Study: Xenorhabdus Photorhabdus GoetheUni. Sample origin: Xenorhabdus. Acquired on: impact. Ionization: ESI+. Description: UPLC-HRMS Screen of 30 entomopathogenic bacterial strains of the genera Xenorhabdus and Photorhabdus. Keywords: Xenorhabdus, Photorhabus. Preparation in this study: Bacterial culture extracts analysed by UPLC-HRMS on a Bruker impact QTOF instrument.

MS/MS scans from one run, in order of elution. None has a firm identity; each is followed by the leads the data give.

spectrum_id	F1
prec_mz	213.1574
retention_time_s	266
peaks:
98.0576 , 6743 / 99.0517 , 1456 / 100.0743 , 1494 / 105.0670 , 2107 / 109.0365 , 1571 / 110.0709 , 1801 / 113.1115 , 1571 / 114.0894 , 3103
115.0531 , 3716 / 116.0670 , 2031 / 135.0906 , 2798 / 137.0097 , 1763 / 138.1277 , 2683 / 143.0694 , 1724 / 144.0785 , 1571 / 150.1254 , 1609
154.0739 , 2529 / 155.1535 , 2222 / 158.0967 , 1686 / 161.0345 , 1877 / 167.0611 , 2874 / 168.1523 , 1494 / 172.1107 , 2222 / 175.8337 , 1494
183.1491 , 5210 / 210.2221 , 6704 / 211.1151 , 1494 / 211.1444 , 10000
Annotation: Tentative composition C11H21N2O2+. A better scan would help confirm this. Much of the strong signal is not assigned to this ion.

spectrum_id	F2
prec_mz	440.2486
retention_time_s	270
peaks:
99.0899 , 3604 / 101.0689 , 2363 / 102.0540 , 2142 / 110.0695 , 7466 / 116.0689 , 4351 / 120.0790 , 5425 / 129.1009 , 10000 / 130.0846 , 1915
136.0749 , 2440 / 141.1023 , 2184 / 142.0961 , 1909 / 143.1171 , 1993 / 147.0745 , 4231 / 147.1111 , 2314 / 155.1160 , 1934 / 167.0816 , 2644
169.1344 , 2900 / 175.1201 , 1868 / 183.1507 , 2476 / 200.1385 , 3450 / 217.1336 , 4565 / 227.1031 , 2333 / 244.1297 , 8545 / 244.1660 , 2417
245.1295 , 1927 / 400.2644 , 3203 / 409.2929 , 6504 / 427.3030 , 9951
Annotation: Likely formula C20H33N5O6 ([M+H]+, ion C20H34N5O6+). A better scan would help confirm this.
Fragment ions: 102.0540 C4H8NO2+ | 116.0689 C5H10NO2+ | 120.0790 C8H10N+ | 129.1009 C6H13N2O+ | 130.0846 C6H12NO2+ | 136.0749 C8H10NO+ | 142.0961 C6H12N3O+ | 143.1171 C7H15N2O+ | 147.0745 C5H11N2O3+ | 147.1111 C6H15N2O2+ | 155.1160 C8H15N2O+ | 200.1385 C9H18N3O2+ | 227.1031 C13H13N3O+•
Chance of each structure for C20H33N5O6 [M+H]+: CC(C)C(NC(=O)C1CCCN1)C(=O)N1CCCC1C(=O)NC(CCC(N)=O)C(=O)O (in silico) 0.21 | something else 0.79

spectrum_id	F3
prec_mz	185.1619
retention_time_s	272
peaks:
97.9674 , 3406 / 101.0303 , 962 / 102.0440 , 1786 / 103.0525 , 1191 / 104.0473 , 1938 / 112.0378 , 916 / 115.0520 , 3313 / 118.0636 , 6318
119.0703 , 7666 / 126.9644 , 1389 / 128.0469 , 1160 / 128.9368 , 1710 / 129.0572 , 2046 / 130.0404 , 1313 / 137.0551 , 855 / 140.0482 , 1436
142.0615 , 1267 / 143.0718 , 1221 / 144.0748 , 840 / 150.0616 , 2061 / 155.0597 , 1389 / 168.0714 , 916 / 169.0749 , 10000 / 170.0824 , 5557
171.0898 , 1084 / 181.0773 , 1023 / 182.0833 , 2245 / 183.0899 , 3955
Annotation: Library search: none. No confident formula.

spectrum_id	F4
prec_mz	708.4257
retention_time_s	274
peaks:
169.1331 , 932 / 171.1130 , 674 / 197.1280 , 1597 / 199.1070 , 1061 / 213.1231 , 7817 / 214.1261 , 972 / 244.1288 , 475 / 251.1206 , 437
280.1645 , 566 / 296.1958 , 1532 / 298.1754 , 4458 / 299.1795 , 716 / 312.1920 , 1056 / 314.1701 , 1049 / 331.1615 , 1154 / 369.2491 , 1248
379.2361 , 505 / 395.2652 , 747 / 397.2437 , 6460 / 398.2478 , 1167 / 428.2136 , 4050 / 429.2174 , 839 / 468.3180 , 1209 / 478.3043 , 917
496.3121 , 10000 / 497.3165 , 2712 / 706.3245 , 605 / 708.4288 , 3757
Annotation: Likely CC(C)C(NC(=O)C(NC(=O)C1CCCN1C(=O)C(N)C(C)O)C(C)C)C(=O)NC(C(=O)N1CCCC1C(=O)N1CCCC1C(=O)O)C(C)C or a close isomer (C34H57N7O9, [M+H]+). Class: Polypeptides.
Fragment ions: 169.1331 C9H17N2O+ | 197.1280 C10H17N2O2+ | 199.1070 C9H15N2O3+ | 244.1288 C11H14N7+ | 280.1645 C14H22N3O3+ | 296.1958 C15H26N3O3+ | 312.1920 C16H22N7+ | 379.2361 C24H31N2O2+ | 468.3180 C28H42N3O3+ | 708.4288 precursor
Chance of each structure for C34H57N7O9 [M+H]+: CC(C)C(NC(=O)C(NC(=O)C1CCCN1C(=O)C(N)C(C)O)C(C)C)C(=O)NC(C(=O)N1CCCC1C(=O)N1CCCC1C(=O)O)C(C)C 0.77 | something else 0.23

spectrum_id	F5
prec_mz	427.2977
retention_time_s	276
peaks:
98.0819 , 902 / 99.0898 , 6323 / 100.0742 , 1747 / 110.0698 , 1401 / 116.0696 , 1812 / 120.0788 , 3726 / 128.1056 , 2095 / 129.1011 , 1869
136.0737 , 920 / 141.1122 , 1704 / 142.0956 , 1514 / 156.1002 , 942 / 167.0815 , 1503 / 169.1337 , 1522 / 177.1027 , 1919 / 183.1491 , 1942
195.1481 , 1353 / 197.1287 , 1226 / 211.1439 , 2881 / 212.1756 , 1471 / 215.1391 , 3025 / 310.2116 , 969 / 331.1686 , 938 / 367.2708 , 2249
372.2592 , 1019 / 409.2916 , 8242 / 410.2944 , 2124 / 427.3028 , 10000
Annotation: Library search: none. No confident formula. Fragments with one fitting formula: 141.1122 C6H13N4+, 116.0696 C5H10NO2+, 110.0698 C5H8N3+.

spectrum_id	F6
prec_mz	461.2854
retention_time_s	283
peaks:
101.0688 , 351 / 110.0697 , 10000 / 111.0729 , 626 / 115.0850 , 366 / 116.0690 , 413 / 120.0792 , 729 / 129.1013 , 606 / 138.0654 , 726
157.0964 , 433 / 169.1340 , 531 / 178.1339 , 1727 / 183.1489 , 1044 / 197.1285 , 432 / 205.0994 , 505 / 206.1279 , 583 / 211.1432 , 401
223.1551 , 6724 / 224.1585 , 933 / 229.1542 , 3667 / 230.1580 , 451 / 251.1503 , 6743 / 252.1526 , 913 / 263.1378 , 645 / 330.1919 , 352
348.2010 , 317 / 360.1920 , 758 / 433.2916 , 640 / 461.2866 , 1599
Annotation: Tentative composition C23H37N6O4+.
Fragment ions: 110.0697 C5H8N3+ | 116.0690 C5H10NO2+ | 120.0792 C8H10N+ | 129.1013 C6H13N2O+ | 138.0654 C6H8N3O+ | 157.0964 C7H13N2O2+ | 178.1339 C12H18O+• | 205.0994 C16H13+ | 206.1279 C11H16N3O+ | 211.1432 C11H19N2O2+ | 223.1551 C13H21NO2+• | 229.1542 C11H21N2O3+ | 251.1503 C14H21NO3+• | 263.1378 C14H19N2O3+ | 461.2866 precursor

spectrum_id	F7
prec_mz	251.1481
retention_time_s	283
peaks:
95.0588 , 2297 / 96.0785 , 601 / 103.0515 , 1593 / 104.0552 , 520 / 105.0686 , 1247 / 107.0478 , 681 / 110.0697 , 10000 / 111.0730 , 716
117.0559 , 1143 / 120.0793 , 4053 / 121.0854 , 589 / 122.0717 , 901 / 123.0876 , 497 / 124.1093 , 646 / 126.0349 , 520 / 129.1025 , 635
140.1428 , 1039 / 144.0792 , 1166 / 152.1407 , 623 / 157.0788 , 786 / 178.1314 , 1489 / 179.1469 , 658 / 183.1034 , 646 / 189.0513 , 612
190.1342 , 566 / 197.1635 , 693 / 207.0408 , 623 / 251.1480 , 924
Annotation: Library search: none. Formula candidates: C12H19N4O2+ (score 0.13, explains 50%). Fragments with one fitting formula: 144.0792 C10H10N+, 140.1428 C9H18N+, 120.0793 C8H10N+, 110.0697 C5H8N3+.

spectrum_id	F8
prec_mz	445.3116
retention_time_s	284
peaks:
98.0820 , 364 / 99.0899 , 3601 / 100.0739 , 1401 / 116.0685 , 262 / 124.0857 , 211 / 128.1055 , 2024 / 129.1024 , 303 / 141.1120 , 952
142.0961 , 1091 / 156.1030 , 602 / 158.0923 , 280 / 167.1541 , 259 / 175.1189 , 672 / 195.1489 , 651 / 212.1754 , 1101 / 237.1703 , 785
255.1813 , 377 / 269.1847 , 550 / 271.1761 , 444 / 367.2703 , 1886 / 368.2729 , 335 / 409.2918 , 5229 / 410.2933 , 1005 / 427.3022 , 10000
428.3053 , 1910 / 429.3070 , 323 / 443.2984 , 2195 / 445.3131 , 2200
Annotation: Tentative composition C20H41N6O5+. This ion alone may not settle the call.

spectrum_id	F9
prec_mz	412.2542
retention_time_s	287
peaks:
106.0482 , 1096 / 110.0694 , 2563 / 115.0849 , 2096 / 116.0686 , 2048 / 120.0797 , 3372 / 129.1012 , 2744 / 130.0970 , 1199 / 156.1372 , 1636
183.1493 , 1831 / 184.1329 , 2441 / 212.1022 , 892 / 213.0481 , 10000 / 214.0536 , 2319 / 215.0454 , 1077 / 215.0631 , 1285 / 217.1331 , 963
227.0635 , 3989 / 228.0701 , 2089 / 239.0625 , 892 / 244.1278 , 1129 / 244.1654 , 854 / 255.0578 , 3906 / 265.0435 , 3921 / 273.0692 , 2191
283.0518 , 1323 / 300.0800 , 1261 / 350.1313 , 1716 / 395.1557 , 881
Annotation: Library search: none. No confident formula. Fragments with one fitting formula: 156.1372 C9H18NO+, 120.0797 C8H10N+.

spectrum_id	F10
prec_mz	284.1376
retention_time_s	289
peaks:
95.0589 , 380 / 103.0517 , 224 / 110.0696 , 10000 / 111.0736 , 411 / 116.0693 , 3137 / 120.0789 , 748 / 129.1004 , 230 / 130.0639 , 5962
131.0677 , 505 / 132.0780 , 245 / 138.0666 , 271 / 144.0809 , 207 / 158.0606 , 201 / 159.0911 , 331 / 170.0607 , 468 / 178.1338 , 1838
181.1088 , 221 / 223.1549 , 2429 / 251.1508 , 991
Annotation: [M+H]+ of C16H17N3O2: cyclo(L-Trp-L-Pro), O=C1NC(Cc2c[nH]c3ccccc23)C(=O)N2CCCC12, or an isomer much like it. Class: Carboxylic acids and derivatives. A better scan would help confirm this.
Fragment ions: 110.0696 C5H8N3+ | 116.0693 C5H10NO2+ | 130.0639 C9H8N+
Chance of each structure for C16H17N3O2 [M+H]+: cyclo(L-Trp-L-Pro), O=C1NC(Cc2c[nH]c3ccccc23)C(=O)N2CCCC12 0.91 | something else 0.09

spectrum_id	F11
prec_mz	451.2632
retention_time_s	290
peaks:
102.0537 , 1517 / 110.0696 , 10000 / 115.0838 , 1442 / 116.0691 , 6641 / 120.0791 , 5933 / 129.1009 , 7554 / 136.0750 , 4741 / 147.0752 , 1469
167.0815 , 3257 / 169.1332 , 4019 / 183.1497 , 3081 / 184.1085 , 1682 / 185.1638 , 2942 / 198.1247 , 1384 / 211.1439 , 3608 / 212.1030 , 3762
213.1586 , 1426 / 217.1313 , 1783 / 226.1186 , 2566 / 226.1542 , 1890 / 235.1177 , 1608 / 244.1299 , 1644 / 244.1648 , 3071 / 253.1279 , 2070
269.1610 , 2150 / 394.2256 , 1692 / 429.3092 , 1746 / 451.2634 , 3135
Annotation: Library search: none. No confident formula. Fragments with one fitting formula: 147.0752 C5H11N2O3+, 136.0750 C8H10NO+, 120.0791 C8H10N+, 116.0691 C5H10NO2+, 102.0537 C4H8NO2+.

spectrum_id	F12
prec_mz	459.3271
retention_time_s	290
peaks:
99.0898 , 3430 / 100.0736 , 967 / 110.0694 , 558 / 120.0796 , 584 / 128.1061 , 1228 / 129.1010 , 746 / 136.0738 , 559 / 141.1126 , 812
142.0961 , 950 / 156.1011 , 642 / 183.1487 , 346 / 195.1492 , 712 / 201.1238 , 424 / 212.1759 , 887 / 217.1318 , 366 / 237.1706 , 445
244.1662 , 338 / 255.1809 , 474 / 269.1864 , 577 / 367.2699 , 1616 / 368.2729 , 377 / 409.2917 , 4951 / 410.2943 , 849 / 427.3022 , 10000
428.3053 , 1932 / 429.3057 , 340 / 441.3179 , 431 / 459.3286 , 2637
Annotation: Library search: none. No confident formula. Fragments with one fitting formula: 156.1011 C8H14NO2+, 142.0961 C6H12N3O+, 141.1126 C6H13N4+, 128.1061 C7H14NO+, 120.0796 C8H10N+.

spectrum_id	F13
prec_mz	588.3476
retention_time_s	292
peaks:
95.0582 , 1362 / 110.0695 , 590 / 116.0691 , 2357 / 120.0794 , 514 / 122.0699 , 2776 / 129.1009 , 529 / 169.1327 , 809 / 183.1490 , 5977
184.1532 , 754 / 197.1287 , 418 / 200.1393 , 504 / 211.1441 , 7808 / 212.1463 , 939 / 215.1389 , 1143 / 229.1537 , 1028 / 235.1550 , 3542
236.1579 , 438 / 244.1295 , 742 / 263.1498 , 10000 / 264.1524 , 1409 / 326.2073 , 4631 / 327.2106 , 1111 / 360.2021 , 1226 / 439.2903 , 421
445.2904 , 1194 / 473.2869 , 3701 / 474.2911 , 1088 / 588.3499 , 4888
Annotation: Tentative composition C29H46N7O6+.
Fragment ions: 116.0691 C5H10NO2+ | 120.0794 C8H10N+ | 122.0699 C6H8N3+ | 129.1009 C6H13N2O+ | 169.1327 C9H17N2O+ | 229.1537 C11H21N2O3+ | 235.1550 C14H21NO2+• | 244.1295 C11H14N7+ | 263.1498 C15H21NO3+• | 326.2073 C17H24N7+ | 588.3499 precursor

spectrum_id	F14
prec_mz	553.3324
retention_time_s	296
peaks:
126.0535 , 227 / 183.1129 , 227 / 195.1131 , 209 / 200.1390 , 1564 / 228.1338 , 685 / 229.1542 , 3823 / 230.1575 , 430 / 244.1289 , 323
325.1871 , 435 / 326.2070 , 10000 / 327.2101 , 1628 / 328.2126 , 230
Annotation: Tentatively CCC(C)C(NC(=O)C(N)CC(N)=O)C(=O)N1CCCC1C(=O)N1CCCC1C(=O)NC(CC(C)C)C(=O)O or a related isomer (C26H44N6O7, [M+H]+). Class: Polypeptides.
Fragment ions: 229.1542 C11H21N2O3+
Chance of each structure for C26H44N6O7 [M+H]+: CCC(C)C(NC(=O)C(N)CC(N)=O)C(=O)N1CCCC1C(=O)N1CCCC1C(=O)NC(CC(C)C)C(=O)O 0.30 | CCC(C)C(NC(=O)C1CCCN1C(=O)C1CCCN1C(=O)C(NC(=O)C(N)CC(N)=O)C(C)CC)C(=O)O (in silico) 0.10 | something else 0.60

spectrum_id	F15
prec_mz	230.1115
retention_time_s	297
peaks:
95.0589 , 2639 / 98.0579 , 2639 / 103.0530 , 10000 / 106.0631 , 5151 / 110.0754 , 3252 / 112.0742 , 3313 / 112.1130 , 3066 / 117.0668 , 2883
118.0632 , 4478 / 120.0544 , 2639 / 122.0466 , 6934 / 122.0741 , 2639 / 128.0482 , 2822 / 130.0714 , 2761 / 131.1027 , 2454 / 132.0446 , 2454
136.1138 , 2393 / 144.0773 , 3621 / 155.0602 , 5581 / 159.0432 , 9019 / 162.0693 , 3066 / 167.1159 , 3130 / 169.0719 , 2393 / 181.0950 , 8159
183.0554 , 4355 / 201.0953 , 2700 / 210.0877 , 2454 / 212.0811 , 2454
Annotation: Tentative composition C9H16N3O4+. Possibly formed in the source.

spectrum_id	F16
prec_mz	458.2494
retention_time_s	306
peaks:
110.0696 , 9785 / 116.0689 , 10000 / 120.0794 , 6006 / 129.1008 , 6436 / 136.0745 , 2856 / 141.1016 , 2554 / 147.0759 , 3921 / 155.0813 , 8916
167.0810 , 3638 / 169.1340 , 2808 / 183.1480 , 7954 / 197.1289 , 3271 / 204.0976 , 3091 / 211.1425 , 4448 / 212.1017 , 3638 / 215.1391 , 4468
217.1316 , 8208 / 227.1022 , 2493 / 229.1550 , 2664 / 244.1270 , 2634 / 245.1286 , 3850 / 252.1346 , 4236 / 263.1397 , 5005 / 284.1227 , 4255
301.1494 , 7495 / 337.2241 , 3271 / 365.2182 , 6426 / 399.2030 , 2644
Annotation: Tentative composition C22H32N7O4+. A better scan would help confirm this.
Fragment ions: 110.0696 C5H8N3+ | 116.0689 C5H10NO2+ | 120.0794 C8H10N+ | 129.1008 C6H13N2O+ | 136.0745 C8H10NO+ | 141.1016 C7H13N2O+ | 147.0759 C5H11N2O3+ | 155.0813 C7H11N2O2+ | 167.0810 C8H11N2O2+ | 183.1480 C10H19N2O+ | 204.0976 C8H10N7+ | 211.1425 C11H19N2O2+ | 212.1017 C9H14N3O3+ | 217.1316 C13H17N2O+ | 229.1550 C14H19N3+• | 244.1270 C10H18N3O4+ | 263.1397 C17H17N3+• | 284.1227 C13H14N7O+ | 365.2182 C21H27N5O+•

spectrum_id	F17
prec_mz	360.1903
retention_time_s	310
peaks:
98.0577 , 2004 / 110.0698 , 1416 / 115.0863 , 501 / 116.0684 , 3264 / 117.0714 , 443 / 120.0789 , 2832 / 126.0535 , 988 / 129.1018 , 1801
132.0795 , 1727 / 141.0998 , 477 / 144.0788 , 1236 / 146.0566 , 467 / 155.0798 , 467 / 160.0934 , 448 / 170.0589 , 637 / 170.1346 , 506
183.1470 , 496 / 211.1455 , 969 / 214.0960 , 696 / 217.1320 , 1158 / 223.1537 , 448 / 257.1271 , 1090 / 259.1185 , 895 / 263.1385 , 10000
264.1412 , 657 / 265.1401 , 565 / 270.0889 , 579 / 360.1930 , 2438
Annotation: Likely formula C19H25N3O4 ([M+H]+, ion C19H26N3O4+). A better scan would help confirm this.
Fragment ions: 110.0698 C5H8N3+ | 115.0863 C5H11N2O+ | 126.0535 C6H8NO2+ | 129.1018 C6H13N2O+ | 132.0795 C9H10N+ | 144.0788 C10H10N+ | 155.0798 C7H11N2O2+ | 170.0589 C11H8NO+ | 183.1470 C10H19N2O+ | 214.0960 C12H12N3O+ | 217.1320 C13H17N2O+ | 257.1271 C15H17N2O2+ | 263.1385 C14H19N2O3+ | 360.1930 precursor
Chance of each structure for C19H25N3O4 [M+H]+: Pro-Pro-Phe, O=C(O)C(Cc1ccccc1)NC(=O)C1CCCN1C(=O)C1CCCN1 0.25 | Pro-Phe-Pro, O=C(NC(Cc1ccccc1)C(=O)N1CCCC1C(=O)O)C1CCCN1 0.06 | Phe-Pro-Pro, NC(Cc1ccccc1)C(=O)N1CCCC1C(=O)N1CCCC1C(=O)O 0.04 | something else 0.65

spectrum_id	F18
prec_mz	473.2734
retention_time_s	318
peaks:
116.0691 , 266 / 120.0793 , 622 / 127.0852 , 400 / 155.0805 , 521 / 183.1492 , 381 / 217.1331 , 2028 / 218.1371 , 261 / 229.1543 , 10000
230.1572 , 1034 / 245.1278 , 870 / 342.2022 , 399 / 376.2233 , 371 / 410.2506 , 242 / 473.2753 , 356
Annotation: Likely formula C25H36N4O5 ([M+H]+, ion C25H37N4O5+).

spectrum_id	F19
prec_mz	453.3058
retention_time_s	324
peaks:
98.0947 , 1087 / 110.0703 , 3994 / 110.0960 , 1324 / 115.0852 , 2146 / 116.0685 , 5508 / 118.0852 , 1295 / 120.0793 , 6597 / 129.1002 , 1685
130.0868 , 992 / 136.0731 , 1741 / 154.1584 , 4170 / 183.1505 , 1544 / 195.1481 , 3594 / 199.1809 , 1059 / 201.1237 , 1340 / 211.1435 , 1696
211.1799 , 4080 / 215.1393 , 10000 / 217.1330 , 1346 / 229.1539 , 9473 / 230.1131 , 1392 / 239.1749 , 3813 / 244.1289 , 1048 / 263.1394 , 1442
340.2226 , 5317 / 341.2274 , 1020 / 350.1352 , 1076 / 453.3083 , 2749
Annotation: Tentative composition C23H41N4O5+. A better scan would help confirm this.
Fragment ions: 110.0703 C5H8N3+ | 110.0960 C7H12N+ | 115.0852 C5H11N2O+ | 118.0852 C5H12NO2+ | 120.0793 C8H10N+ | 136.0731 C6H8N4+• | 154.1584 C10H20N+ | 195.1481 C11H19N2O+ | 201.1237 C12H15N3+• | 211.1435 C11H19N2O2+ | 211.1799 C12H23N2O+ | 215.1393 C13H17N3+• | 217.1330 C13H17N2O+ | 229.1539 C11H21N2O3+ | 239.1749 C13H23N2O2+ | 453.3083 precursor
